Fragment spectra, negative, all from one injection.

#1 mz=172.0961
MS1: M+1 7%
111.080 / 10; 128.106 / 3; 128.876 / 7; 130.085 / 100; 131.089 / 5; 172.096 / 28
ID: C8H14NO3-; most likely C8H15NO3 as [M-H]-. No structure assigned. Some main peaks are unassigned, so the spectrum may be mixed. Elutes at 9.0 min. Energy setting: 30.

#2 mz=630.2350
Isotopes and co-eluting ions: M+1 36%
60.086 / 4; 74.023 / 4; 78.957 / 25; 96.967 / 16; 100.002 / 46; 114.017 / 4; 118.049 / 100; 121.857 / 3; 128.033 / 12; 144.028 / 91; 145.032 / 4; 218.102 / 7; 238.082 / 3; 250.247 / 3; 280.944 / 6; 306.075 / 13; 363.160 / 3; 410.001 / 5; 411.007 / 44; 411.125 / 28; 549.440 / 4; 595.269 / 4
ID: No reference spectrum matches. Formula: undetermined. Elutes at 8.3 min. Energy setting: 30.

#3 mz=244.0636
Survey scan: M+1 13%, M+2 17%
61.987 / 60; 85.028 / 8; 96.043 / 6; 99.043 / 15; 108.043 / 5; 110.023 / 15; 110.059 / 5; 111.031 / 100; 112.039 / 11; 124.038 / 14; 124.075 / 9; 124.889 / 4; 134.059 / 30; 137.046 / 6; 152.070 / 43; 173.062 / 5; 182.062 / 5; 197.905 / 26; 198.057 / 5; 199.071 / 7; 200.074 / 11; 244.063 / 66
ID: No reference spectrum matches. Formula: undetermined. Losses from the precursor: CO2 to 200.074. Elutes at 8.7 min. Energy setting: 30.

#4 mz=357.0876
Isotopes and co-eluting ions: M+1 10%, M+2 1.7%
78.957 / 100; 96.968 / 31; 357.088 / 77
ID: Ion formula probably C12H22ClN2O6S-. This ion alone may not settle the call. Some main peaks are unassigned, so the spectrum may be mixed. Elutes at 8.2 min. Energy setting: 30.

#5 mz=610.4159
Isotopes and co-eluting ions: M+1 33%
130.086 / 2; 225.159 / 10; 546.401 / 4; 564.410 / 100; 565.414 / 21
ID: Ion formula probably C31H56N5O7-. Elutes at 8.8 min. Energy setting: 30.
Peaks:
  m/z 564.410 C30H54N5O5-
  m/z 225.159 C12H21N2O2-

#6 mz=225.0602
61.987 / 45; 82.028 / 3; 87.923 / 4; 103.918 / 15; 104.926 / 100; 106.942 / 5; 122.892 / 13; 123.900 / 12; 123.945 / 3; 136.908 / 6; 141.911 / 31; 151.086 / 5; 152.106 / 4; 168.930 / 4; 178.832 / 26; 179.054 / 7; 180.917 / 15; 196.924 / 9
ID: Likely inorganic or metal-containing ion. The spectrum may be mixed. Elutes at 8.8 min. Energy setting: 30.

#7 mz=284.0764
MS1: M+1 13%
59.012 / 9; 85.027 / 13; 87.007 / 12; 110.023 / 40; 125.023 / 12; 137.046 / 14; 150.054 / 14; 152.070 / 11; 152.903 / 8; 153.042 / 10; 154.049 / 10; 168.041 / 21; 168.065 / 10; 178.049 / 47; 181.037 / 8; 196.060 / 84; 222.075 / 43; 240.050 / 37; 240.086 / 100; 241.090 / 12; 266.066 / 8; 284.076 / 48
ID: Ion formula probably C12H14NO7-. Elutes at 8.9 min. Energy setting: 30.
Peaks:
  m/z 284.076 C12H14NO7- precursor
  m/z 266.066 C12H12NO6-
  m/z 240.086 C11H14NO5-
  m/z 240.050 C10H10NO6-
  m/z 222.075 C11H12NO4-
  m/z 196.060 C9H10NO4-
  m/z 178.049 C9H8NO3-
  m/z 168.065 C8H10NO3-
  m/z 168.041 C8H8O4-•
  m/z 153.042 C7H7NO3-•
  m/z 152.070 C8H10NO2-
  m/z 150.054 C8H8NO2-

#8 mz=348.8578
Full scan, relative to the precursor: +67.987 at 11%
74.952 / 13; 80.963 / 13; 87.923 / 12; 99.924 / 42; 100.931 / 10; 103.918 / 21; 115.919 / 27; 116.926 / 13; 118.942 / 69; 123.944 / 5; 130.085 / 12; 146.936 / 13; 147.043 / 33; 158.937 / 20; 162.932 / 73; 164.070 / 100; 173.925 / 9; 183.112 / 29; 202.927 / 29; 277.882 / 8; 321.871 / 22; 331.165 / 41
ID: Likely inorganic or metal-containing ion. Elutes at 9.0 min. Energy setting: 30.

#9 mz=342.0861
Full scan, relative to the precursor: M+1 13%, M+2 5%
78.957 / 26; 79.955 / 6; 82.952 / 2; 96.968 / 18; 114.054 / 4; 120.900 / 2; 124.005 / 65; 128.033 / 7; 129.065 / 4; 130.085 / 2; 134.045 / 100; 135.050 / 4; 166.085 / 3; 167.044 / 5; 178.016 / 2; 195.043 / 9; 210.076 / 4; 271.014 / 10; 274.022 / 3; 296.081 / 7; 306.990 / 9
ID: The ion is C12H16N5O5S-. Elutes at 8.2 min. Energy setting: 30.

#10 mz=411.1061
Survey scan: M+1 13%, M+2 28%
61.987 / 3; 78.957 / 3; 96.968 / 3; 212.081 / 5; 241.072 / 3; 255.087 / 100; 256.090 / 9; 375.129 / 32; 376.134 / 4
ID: [M+Cl]- of C17H20N4O6, probably Riboflavin, Cc1cc2nc3c(=O)[nH]c(=O)nc-3n(CC(O)C(O)C(O)CO)c2cc1C. Likely class: Pteridines and derivatives. Elutes at 8.5 min. Energy setting: 30.
Peaks:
  m/z 375.129 C17H19N4O6-
  m/z 255.087 C13H11N4O2- (piece *Cn1c2nc(=O)[nH]c(=O)c-2nc2cc(C)c(C)cc21)
  m/z 212.081 C12H10N3O-
Chance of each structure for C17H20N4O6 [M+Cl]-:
  74% Riboflavin, Cc1cc2nc3c(=O)[nH]c(=O)nc-3n(CC(O)C(O)C(O)CO)c2cc1C
  7% Cc1cc2nc(-c3nnco3)c(=O)n(CC(O)C(O)C(O)CO)c2cc1C
  5% Cc1cc(CC(O)C(O)C(O)CO)c2nc3[nH]c(=O)[nH]c(=O)c3nc2c1C
  5% Cc1cc2nc3[nH]c(=O)n(CC(O)C(O)C(O)CO)c(=O)c3nc2cc1C
  4% Cc1cccc2c1nc1c(=O)n(C)c(=O)nc-1n2CC(O)C(O)C(O)CO
  5% none of these

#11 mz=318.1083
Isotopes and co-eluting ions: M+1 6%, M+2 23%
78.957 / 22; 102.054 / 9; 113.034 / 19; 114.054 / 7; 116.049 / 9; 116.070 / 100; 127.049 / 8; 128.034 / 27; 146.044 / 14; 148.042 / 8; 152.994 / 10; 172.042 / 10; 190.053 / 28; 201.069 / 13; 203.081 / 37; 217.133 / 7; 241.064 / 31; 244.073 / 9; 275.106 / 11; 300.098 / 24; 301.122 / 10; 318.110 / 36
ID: The ion is C15H16N3O5-. A better scan would help confirm this. Elutes at 8.4 min. Energy setting: 30.

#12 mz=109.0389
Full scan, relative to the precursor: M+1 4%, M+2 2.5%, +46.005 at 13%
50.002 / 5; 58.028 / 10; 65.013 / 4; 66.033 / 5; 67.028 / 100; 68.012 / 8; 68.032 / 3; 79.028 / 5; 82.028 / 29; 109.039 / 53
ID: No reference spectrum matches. Formula: undetermined. Losses from the precursor: HCN to 82.028, C2H2O to 67.028. Elutes at 8.6 min. Energy setting: 30.

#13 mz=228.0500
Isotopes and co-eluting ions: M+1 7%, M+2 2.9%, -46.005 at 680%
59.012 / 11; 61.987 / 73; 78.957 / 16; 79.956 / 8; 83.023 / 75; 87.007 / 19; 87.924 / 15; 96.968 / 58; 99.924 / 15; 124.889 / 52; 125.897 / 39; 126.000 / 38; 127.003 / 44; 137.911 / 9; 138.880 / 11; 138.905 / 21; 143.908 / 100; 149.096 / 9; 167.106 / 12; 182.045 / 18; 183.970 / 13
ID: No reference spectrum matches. Formula: undetermined. Losses from the precursor: CH2O2 to 182.045. Elutes at 8.9 min. Energy setting: 30.

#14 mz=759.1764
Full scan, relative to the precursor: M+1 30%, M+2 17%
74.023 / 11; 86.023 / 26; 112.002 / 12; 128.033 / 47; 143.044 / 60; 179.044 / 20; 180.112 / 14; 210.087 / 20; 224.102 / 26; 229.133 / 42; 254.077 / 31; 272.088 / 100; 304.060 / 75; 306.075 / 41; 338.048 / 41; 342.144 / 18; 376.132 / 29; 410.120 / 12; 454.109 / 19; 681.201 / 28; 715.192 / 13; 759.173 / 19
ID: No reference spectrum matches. Formula: undetermined. Elutes at 8.7 min. Energy setting: 30.

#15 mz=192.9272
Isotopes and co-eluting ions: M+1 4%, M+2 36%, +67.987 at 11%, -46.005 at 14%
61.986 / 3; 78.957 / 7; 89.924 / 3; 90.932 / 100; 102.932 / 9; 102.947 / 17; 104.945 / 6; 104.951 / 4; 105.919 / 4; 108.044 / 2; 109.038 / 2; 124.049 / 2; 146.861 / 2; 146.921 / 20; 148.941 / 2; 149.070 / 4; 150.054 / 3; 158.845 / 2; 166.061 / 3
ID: Likely inorganic or metal-containing ion. Elutes at 8.7 min. Energy setting: 30.

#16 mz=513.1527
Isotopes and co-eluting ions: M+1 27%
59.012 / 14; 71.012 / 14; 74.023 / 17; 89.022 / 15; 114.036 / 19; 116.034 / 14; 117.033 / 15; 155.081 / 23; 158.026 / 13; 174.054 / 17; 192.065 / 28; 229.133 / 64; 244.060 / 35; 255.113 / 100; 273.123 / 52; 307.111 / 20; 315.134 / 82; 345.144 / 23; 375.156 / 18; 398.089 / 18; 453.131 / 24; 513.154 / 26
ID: Ion formula probably C22H29N2O10S-. Elutes at 9.0 min. Energy setting: 30.
Peaks:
  m/z 513.154 C22H29N2O10S- precursor
  m/z 453.131 C20H25N2O8S-
  m/z 398.089 C17H20NO8S-
  m/z 273.123 C15H17N2O3-
  m/z 255.113 C15H15N2O2-
  m/z 244.060 C13H10NO4-
  m/z 229.133 C14H17N2O-
  m/z 192.065 C10H10NO3-
  m/z 174.054 C10H8NO2-
  m/z 158.026 C6H8NO2S-
  m/z 155.081 C7H11N2O2-
  m/z 116.034 C4H6NO3-

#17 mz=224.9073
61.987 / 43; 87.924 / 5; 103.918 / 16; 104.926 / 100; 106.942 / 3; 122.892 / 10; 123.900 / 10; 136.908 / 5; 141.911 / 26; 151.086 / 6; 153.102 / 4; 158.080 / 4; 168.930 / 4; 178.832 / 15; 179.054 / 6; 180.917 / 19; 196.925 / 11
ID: Likely inorganic or metal-containing ion. The spectrum may be mixed. Elutes at 8.9 min. Energy setting: 30.

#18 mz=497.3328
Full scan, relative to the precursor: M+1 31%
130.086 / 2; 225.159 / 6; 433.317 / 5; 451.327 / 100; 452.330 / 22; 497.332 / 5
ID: Ion formula probably C25H45N4O6-. Elutes at 8.7 min. Energy setting: 30.
Peaks:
  m/z 497.332 C25H45N4O6- precursor
  m/z 451.327 C24H43N4O4-
  m/z 433.317 C24H41N4O3-
  m/z 225.159 C12H21N2O2-

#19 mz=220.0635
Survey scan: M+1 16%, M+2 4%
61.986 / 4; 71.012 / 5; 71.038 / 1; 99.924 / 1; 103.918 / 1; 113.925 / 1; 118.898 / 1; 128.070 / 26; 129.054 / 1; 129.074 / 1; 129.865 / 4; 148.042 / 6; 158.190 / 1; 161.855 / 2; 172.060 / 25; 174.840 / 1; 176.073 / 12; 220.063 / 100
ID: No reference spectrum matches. Formula: undetermined. Losses from the precursor: CO2 to 176.073, CH4S to 172.060. Elutes at 8.6 min. Energy setting: 30.

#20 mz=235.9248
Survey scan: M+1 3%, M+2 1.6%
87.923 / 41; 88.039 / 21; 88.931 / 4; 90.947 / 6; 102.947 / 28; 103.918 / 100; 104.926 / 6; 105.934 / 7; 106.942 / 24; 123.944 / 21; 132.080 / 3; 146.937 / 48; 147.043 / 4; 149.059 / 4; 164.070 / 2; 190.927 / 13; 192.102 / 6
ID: Likely inorganic or metal-containing ion. Elutes at 8.4 min. Energy setting: 30.

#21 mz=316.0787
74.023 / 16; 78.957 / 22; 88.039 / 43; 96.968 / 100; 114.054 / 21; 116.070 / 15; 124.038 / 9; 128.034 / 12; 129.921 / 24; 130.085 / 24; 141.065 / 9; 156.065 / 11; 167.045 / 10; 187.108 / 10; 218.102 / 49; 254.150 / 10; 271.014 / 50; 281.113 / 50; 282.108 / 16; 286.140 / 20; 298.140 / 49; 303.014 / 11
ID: Ion formula probably C9H19NO9P-. Some main peaks are unassigned, so the spectrum may be mixed. The spectrum may be mixed. Elutes at 8.3 min. Energy setting: 30.

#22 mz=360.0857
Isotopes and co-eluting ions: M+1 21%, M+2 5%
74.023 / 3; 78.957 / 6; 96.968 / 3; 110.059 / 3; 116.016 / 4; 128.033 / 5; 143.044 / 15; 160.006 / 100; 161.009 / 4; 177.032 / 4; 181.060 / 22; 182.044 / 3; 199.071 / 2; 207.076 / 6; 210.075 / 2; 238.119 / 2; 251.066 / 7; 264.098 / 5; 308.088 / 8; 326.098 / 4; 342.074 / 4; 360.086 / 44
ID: Ion formula probably C13H18N3O7S-. Elutes at 8.3 min. Energy setting: 30.
Peaks:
  m/z 360.086 C13H18N3O7S- precursor
  m/z 326.098 C13H16N3O7-
  m/z 308.088 C13H14N3O6-
  m/z 264.098 C12H14N3O4-
  m/z 251.066 C11H11N2O5-
  m/z 207.076 C10H11N2O3-
  m/z 181.060 C8H9N2O3-
  m/z 160.006 C5H6NO3S-
  m/z 143.044 C5H7N2O3-
Chance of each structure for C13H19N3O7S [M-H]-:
  30% O=C(O)CNC(=O)C1CSCCC(=O)NC(C(=O)O)CCC(=O)N1
  8% C=CC(=O)NC(CCC(=O)NC(CS)C(=O)NCC(=O)O)C(=O)O (in silico)
  62% none of these

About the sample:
Species: Homo sapiens
This injection: material: colorectal cancer cells; genotype: SIRT3 knockdown (shSIRT3); strain: RKO; time: 72 h pyruvate deprivation; treatment: nicotinamide 10 mM for 6 h, then pyruvate deprivation; method: negative mode, HSS T3 reversed phase
Project: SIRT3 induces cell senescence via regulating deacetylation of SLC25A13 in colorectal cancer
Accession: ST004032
